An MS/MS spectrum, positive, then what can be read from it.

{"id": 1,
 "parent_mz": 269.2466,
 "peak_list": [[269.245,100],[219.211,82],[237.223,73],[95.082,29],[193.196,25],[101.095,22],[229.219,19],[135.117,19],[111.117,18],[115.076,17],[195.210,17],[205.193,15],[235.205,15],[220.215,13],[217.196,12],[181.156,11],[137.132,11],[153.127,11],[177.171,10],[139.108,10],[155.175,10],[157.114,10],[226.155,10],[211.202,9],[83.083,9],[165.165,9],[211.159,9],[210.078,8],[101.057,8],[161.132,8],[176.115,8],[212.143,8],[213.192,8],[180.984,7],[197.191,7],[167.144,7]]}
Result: A weak lead: FA 16:1 methyl ester, C17H32O2, [M+H]+. tR 6.7 min.

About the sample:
Source: Homo sapiens
Acquired on: maXis
Preparation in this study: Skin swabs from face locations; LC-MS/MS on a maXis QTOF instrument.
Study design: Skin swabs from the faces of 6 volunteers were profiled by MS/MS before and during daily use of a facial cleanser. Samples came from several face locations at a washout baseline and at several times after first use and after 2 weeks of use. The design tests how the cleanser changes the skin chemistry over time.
Treatment: Colgate facial cleanser
Time: day 1, 4 hours after first use
Material: facial skin swab
Data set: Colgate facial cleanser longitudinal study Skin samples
